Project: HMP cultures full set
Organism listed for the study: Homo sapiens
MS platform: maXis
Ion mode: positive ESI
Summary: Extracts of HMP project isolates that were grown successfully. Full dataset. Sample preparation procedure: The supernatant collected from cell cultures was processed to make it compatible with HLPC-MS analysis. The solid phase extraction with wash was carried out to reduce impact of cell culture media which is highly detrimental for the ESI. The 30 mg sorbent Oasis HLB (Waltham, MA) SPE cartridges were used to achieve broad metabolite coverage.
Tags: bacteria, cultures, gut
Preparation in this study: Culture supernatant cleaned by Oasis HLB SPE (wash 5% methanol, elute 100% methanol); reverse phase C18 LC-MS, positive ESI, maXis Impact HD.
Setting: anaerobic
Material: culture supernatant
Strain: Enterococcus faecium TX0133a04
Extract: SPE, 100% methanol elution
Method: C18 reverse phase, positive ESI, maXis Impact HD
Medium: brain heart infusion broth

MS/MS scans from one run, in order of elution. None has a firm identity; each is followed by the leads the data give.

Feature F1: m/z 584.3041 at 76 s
86.090   7.06
127.089   34.74
143.078   7.18
147.071   5.83
153.103   6.50 C8H13N2O+
155.083   16.70
171.076   16.26 C7H11N2O3+
172.073   6.28 C6H10N3O3+
175.122   3.70 C11H15N2+
185.069   4.60
217.121   4.15 C10H13N6+
219.049   4.48
223.082   3.81
268.116   7.06
284.161   4.82
361.163   3.81
373.170   5.27
382.217   4.03 C15H32N3O8+
410.242   6.95
430.228   22.64
431.225   4.60
431.248   4.26
438.235   27.47 C20H32N5O6+ (C5H10N2O3 lost)
439.222   6.28
480.160   3.81
527.274   6.95 C24H39N4O9+ (CH3N3 lost)
582.308   4.71
584.305   100.00 C25H42N7O9+ (precursor)
Best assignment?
Ion C25H42N7O9+, likely [M+H]+ of C25H41N7O9; structure open. A better scan would help confirm this. (p = 0.75)

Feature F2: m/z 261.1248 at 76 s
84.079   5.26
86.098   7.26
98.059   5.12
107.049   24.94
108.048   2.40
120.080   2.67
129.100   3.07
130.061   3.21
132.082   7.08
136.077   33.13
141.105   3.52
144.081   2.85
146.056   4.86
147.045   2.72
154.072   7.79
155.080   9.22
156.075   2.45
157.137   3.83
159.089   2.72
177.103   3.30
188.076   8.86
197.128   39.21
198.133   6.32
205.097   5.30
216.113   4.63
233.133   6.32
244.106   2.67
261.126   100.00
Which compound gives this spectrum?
[M+H]+ of C14H16N2O3; probably cyclo(tyrosyl-prolyl), O=C1NC(Cc2ccc(O)cc2)C(=O)N2CCCC12 or a near isomer.

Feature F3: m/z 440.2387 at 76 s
84.083   9.09
86.059   28.64
86.097   10.12 C5H12N+
110.073   7.89
127.087   78.56 C6H11N2O+
128.087   11.15
136.076   9.09 C8H10NO+
143.081   30.71 C6H11N2O2+
147.077   11.15
155.081   100.00 C7H11N2O2+
171.080   8.75 C12H11O+
183.148   15.61
184.146   7.72 C9H18N3O+
230.108   10.98
235.118   15.78
240.170   22.30 C12H22N3O2+
244.132   47.34 C15H18NO2+ (C10H16N2S lost)
250.164   13.38 C15H24NS+ (C10H10N2O2 lost)
255.146   11.83
268.171   10.98 C18H22NO+ (C7H12N2OS lost)
278.148   25.22
399.694   10.63
405.723   10.12
411.728   24.69
412.725   8.75
419.247   8.75
437.755   9.09
438.716   7.72
Identity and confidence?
Tentative composition C25H34N3O2S+. A better scan would help confirm this. (p = 0.61)

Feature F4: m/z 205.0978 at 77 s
85.043   3.23
85.079   2.75
86.046   2.99
91.052   15.78
103.054   4.90 C8H7+ (C3H6N2O2 lost)
106.987   2.99
114.042   9.81
115.048   2.51
120.082   100.00
121.086   3.47
129.102   2.39
130.065   2.99
131.050   12.92 C9H7O+ (C2H6N2O lost)
132.084   15.55
143.070   3.35
146.026   2.39
148.075   16.15 C9H10NO+ (C2H3NO lost)
149.105   3.11
150.112   3.23
152.067   2.99
160.082   7.42
163.064   3.95
177.101   42.46
178.104   4.43
187.087   2.63
188.073   10.64
194.045   4.19
205.098   68.07 C11H13N2O2+ (precursor)
Best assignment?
Ion C11H13N2O2+, likely [M+H]+ of C11H12N2O2; structure open. A better scan would help confirm this. (p = 0.90).
Ranked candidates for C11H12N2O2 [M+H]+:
- O=C1CNC(=O)C(Cc2ccccc2)N1 (0.38)
- 5-benzyl-1,3-diazinane-4,6-dione, O=C1NCNC(=O)C1Cc1ccccc1 (0.03)
- something else (0.59)

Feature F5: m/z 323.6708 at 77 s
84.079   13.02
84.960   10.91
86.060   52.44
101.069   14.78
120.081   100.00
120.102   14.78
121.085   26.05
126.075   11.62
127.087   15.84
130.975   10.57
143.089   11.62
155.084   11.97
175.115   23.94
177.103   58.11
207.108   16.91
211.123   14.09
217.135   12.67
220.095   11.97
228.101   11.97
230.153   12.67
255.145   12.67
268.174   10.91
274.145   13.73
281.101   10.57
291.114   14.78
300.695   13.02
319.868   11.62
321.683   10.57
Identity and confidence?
Fragments with one fitting formula: 120.102 C5H14NO2+, 86.060 C4H8NO+.

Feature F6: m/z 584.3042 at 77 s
86.061   9.81 C4H8NO+
127.087   35.60 C6H11N2O+
128.091   5.72
135.052   3.99
147.077   6.26 C5H11N2O3+
155.081   22.86 C7H11N2O2+
156.084   4.53
157.102   4.10 C12H13+
171.080   7.12 C12H11O+
195.153   5.50
256.170   4.21 C17H22NO+
260.163   6.58
268.131   9.60
325.162   8.42
347.149   3.99
378.671   4.53
410.258   5.61 C23H32N5O2+ (C2H10N2O7 lost)
410.683   4.32
411.237   6.15
430.232   19.85
438.238   30.96
439.244   4.21
523.584   4.32
527.282   5.18 C23H39N6O8+ (C2H3NO lost)
581.261   6.04
581.299   5.29
582.316   5.18
584.306   100.00 C25H42N7O9+ (precursor)
Best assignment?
Ion C25H42N7O9+, likely [M+H]+ of C25H41N7O9; structure open. A better scan would help confirm this. (p = 0.75)

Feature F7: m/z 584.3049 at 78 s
86.060   5.30 C4H8NO+
127.086   30.74 C6H11N2O+
129.103   9.41 C6H13N2O+
143.081   8.81 C6H11N2O2+
147.063   4.10
155.082   27.83 C7H11N2O2+
171.076   19.12 C7H11N2O3+
205.060   3.60 C10H9N2O3+
223.139   8.71
228.098   4.30 C9H14N3O4+
266.120   4.30
268.127   12.21
325.155   5.00
352.159   4.30
410.239   8.71
413.202   3.80
414.198   13.01 C17H28N5O7+ (C8H14N2O2 lost)
430.158   3.60 C16H24N5O9+ (C9H18N2 lost)
430.236   14.92 C23H32N3O5+ (C2H10N4O4 lost)
431.227   5.00
438.234   48.44
439.241   9.51 C17H35N4O9+ (C8H7N3 lost)
457.204   3.70 C18H29N6O8+ (C7H13NO lost)
527.274   7.41 C24H39N4O9+ (CH3N3 lost)
566.303   4.71
567.317   5.11
581.286   4.80
584.306   100.00 C25H42N7O9+ (precursor)
Which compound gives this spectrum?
Ion C25H42N7O9+, likely [M+H]+ of C25H41N7O9; structure open. A better scan would help confirm this. (p = 0.75)

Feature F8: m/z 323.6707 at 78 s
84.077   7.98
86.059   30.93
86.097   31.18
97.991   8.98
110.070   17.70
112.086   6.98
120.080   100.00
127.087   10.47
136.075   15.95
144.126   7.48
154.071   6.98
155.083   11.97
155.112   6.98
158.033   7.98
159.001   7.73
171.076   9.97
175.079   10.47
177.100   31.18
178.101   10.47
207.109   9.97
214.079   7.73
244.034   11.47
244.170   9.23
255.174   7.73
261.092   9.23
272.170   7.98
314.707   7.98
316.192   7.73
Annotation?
Fragments with one fitting formula: 86.097 C5H12N+, 86.059 C4H8NO+.

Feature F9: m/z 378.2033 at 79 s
86.060   14.22 C4H8NO+
86.097   12.38 C5H12N+
91.050   11.93 C2H7N2O2+
110.072   14.45 C5H8N3+
116.070   97.95 C5H10NO2+
120.082   17.20
127.084   13.99
136.076   99.76 C8H10NO+
137.079   14.22
139.089   11.69
143.119   8.72 C7H15N2O+
155.084   18.58
159.093   8.48 C10H11N2+
165.054   13.76 C9H9O3+
169.134   27.51 C9H17N2O+
173.094   31.88 C10H11N3+•
174.095   8.72
197.130   23.85
206.123   8.03
230.111   27.51
235.143   100.00 C13H19N2O2+ (C6H9NO3 lost)
236.145   8.48
241.078   7.80
261.019   7.57
261.130   8.03
263.137   26.61
281.140   13.54 C15H21O5+ (C4H7N3 lost)
371.156   8.48
What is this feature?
Tentatively Tyr-Val-Pro, CC(C)C(NC(=O)C(N)Cc1ccc(O)cc1)C(=O)N1CCCC1C(=O)O or a related isomer (C19H27N3O5, [M+H]+). Likely class: Carboxylic acids and derivatives. (p = 0.64).
Ranked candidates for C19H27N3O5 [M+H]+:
- Tyr-Val-Pro, CC(C)C(NC(=O)C(N)Cc1ccc(O)cc1)C(=O)N1CCCC1C(=O)O (0.64)
- Val-Tyr-Pro, CC(C)C(N)C(=O)NC(Cc1ccc(O)cc1)C(=O)N1CCCC1C(=O)O (0.06)
- something else (0.30)

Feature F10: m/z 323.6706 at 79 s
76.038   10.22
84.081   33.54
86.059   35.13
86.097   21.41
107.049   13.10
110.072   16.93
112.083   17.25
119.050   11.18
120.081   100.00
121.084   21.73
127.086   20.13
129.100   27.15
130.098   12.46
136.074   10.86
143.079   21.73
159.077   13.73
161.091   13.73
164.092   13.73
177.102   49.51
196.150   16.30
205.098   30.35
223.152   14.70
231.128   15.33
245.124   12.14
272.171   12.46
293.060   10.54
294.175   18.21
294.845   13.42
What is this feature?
Fragments with one fitting formula: 86.097 C5H12N+, 86.059 C4H8NO+, 84.081 C5H10N+, 76.038 C2H6NO2+.

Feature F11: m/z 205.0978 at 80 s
75.052   2.25
85.040   5.25 C3H5N2O+ (C8H8O lost)
91.055   6.48 C7H7+ (C4H6N2O2 lost)
103.053   4.22 C8H7+ (C3H6N2O2 lost)
106.048   3.19
113.034   2.16
114.042   8.35
115.047   2.06
118.068   2.06
120.081   83.69
121.085   5.72
130.067   5.44
131.048   9.75
132.081   23.27 C9H10N+ (C2H3NO2 lost)
133.085   4.32
134.084   2.06
144.096   2.53
148.077   12.19
149.107   2.81
152.990   1.97
160.074   10.13
175.118   1.88
177.102   26.46 C10H13N2O+ (CO lost)
179.115   2.35
188.068   12.66
194.044   3.00
196.087   2.25
205.098   100.00 C11H13N2O2+ (precursor)
What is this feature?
Tentatively O=C1CNC(=O)C(Cc2ccccc2)N1 or a related isomer (C11H12N2O2, [M+H]+). Likely class: Carboxylic acids and derivatives. (p = 0.55).
Ranked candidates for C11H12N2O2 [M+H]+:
- O=C1CNC(=O)C(Cc2ccccc2)N1 (0.55)
- something else (0.45)

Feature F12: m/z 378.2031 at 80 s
86.096   16.58 C5H12N+
93.047   4.18
116.071   80.13 C5H10NO2+
117.073   7.85
120.081   15.95
121.082   4.18
127.086   8.61 C6H11N2O+
130.064   6.08 C9H8N+
132.079   4.18
136.076   100.00 C8H10NO+
137.084   6.08
169.136   24.94
171.080   5.32 C12H11O+
172.165   5.06
173.095   43.80 C10H11N3+•
197.129   12.54 C10H17N2O2+ (C9H11NO3 lost)
230.114   13.55 C9H16N3O4+ (C10H12O lost)
231.116   5.32
235.148   59.38 C18H19+ (CH9N3O5 lost)
236.151   7.21
251.164   7.72 C15H23O3+ (C4H5N3O2 lost)
263.140   38.75 C14H19N2O3+ (C5H9NO2 lost)
264.137   8.98 C18H18NO+ (CH10N2O4 lost)
279.134   5.95 C14H19N2O4+ (C5H9NO lost)
290.103   4.30 C15H16NO5+ (C4H12N2 lost)
303.164   4.30
332.178   5.82
376.190   6.33
Identity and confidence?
Tentatively Tyr-Val-Pro, CC(C)C(NC(=O)C(N)Cc1ccc(O)cc1)C(=O)N1CCCC1C(=O)O or a related isomer (C19H27N3O5, [M+H]+). (p = 0.66).
Ranked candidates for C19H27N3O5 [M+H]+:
- Tyr-Val-Pro, CC(C)C(NC(=O)C(N)Cc1ccc(O)cc1)C(=O)N1CCCC1C(=O)O (0.66)
- Val-Tyr-Pro, CC(C)C(N)C(=O)NC(Cc1ccc(O)cc1)C(=O)N1CCCC1C(=O)O (0.06)
- something else (0.28)

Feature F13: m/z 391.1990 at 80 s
84.043   10.78
84.077   10.05
86.059   12.01
87.031   7.35
120.082   75.24
127.082   24.27
129.096   16.66
130.048   26.95
147.078   44.60 C5H11N2O3+
169.096   12.50
183.142   7.84
217.132   36.04
219.156   11.77
233.168   13.72
244.132   100.00
245.127   27.69 C14H17N2O2+ (C5H10N2O3 lost)
246.127   17.15 C18H16N+ (CH11N3O5 lost)
249.177   13.48
258.162   8.09
276.173   8.09
287.094   8.09 C16H15O5+ (C3H12N4 lost)
289.117   10.05 C15H17N2O4+ (C4H10N2O lost)
295.138   7.60
299.180   10.05
332.059   7.60
341.204   10.30
375.205   9.31
391.198   46.56 C19H27N4O5+ (precursor)
What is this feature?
Tentative composition C19H27N4O5+. (p = 0.56)

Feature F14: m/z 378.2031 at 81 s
84.083   5.39
86.097   5.52 C5H12N+
91.053   14.20 C7H7+
107.050   5.39 C7H7O+
110.069   6.18
116.071   100.00 C5H10NO2+
119.052   10.77
120.081   6.96
125.107   5.39 C7H13N2+
127.088   9.59 C6H11N2O+
128.095   4.99
130.065   5.91 C9H8N+
136.076   90.28 C8H10NO+
137.080   9.72
155.087   7.36
169.131   19.19
173.092   55.71 C7H13N2O3+
213.101   6.57 C13H13N2O+ (C6H15NO4 lost)
215.142   5.52 C15H19O+ (C4H9N3O4 lost)
230.117   19.97 C14H16NO2+ (C5H12N2O3 lost)
233.131   5.65 C13H17N2O2+ (C6H11NO3 lost)
235.145   75.44 C13H19N2O2+ (C6H9NO3 lost)
236.143   6.44 C17H18N+ (C2H10N2O5 lost)
262.122   4.86 C18H16NO+ (CH12N2O4 lost)
263.138   18.14 C14H19N2O3+ (C5H9NO2 lost)
273.261   4.60
279.132   4.73
366.689   4.99
What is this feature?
Tentatively Tyr-Val-Pro, CC(C)C(NC(=O)C(N)Cc1ccc(O)cc1)C(=O)N1CCCC1C(=O)O or a related isomer (C19H27N3O5, [M+H]+). Likely class: Carboxylic acids and derivatives. (p = 0.65).
Ranked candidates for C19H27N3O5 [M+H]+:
- Tyr-Val-Pro, CC(C)C(NC(=O)C(N)Cc1ccc(O)cc1)C(=O)N1CCCC1C(=O)O (0.65)
- Val-Tyr-Pro, CC(C)C(N)C(=O)NC(Cc1ccc(O)cc1)C(=O)N1CCCC1C(=O)O (0.12)
- something else (0.23)

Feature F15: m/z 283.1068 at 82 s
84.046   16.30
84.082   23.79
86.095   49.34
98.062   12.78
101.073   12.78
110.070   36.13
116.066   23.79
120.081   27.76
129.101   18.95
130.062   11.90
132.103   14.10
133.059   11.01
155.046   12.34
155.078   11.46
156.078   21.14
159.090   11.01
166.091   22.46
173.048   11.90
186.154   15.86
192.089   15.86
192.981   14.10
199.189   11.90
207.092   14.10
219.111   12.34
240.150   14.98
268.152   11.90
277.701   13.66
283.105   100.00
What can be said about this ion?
Tentative composition C14H16N2NaO3+. Another ion of the same compound would help confirm this.

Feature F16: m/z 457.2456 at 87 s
84.081   11.58 C5H10N+
86.097   5.97 C5H12N+
101.106   6.57 C5H13N2+
107.049   3.33
110.071   3.85
116.068   5.92
129.102   11.89 C6H13N2O+
136.077   16.47
154.074   9.47
155.080   9.64
169.133   6.35 C9H17N2O+
183.151   3.41
185.166   3.29
197.130   36.28
197.164   12.19 C11H21N2O+
198.139   4.02
203.104   4.02 C8H15N2O4+
211.142   3.67
217.118   10.85 C9H17N2O4+
229.154   9.77 C11H21N2O3+
229.177   3.89
247.113   3.89
261.125   100.00 C14H17N2O3+ (C10H16N2O2 lost)
262.130   12.10
313.263   3.67
341.259   18.03 C22H33N2O+ (C2N2O4 lost)
342.251   3.16
360.687   3.55
Identity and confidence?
Tentatively Mabetailiamide, CC(C)C1NC(=O)C2CCCN2C(=O)C(Cc2ccc(O)cc2)NC(=O)C2CCCN2C1=O or a related isomer (C24H32N4O5, [M+H]+). (p = 0.51).
Ranked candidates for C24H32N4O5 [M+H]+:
- Mabetailiamide, CC(C)C1NC(=O)C2CCCN2C(=O)C(Cc2ccc(O)cc2)NC(=O)C2CCCN2C1=O (0.51)
- something else (0.49)

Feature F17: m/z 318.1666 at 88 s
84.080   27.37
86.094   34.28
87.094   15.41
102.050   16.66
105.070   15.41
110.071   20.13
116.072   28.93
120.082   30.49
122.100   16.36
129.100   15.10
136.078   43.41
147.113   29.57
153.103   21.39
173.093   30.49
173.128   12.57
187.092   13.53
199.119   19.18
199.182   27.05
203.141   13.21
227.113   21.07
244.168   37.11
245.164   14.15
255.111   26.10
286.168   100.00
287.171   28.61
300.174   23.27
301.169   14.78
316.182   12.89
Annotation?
Tentative composition C13H24N3O6+. A better scan would help confirm this. Some main peaks are unassigned, so the spectrum may be mixed.

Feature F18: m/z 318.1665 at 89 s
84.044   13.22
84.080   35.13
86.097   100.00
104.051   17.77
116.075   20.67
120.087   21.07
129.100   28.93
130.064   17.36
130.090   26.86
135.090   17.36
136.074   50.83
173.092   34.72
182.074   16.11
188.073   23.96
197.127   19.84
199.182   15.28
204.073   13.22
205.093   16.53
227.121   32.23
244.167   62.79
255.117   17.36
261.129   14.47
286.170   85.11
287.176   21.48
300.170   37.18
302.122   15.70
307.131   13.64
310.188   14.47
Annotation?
Tentative composition C13H24N3O6+. A better scan would help confirm this.

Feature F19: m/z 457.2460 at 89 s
84.081   14.82 C5H10N+
86.097   6.57 C5H12N+
101.108   2.69
107.047   5.42
113.070   3.81
116.073   4.36
129.103   11.67 C6H13N2O+
136.077   12.73 C8H10NO+
154.073   4.10
155.083   7.28
169.140   2.64
197.129   38.82 C10H17N2O2+
197.165   5.65 C11H21N2O+
198.133   5.13
198.166   2.47
210.161   2.78
217.120   3.41
218.119   2.09
228.172   4.13 C11H22N3O2+
229.156   14.73 C11H21N2O3+
261.124   100.00 C14H17N2O3+ (C10H16N2O2 lost)
262.128   11.35
263.134   3.04
323.239   2.98
341.255   21.96
342.263   2.52
360.685   5.56
361.193   3.76
Identity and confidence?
Tentatively Mabetailiamide, CC(C)C1NC(=O)C2CCCN2C(=O)C(Cc2ccc(O)cc2)NC(=O)C2CCCN2C1=O or a related isomer (C24H32N4O5, [M+H]+). (p = 0.53).
Ranked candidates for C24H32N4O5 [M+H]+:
- Mabetailiamide, CC(C)C1NC(=O)C2CCCN2C(=O)C(Cc2ccc(O)cc2)NC(=O)C2CCCN2C1=O (0.53)
- something else (0.47)
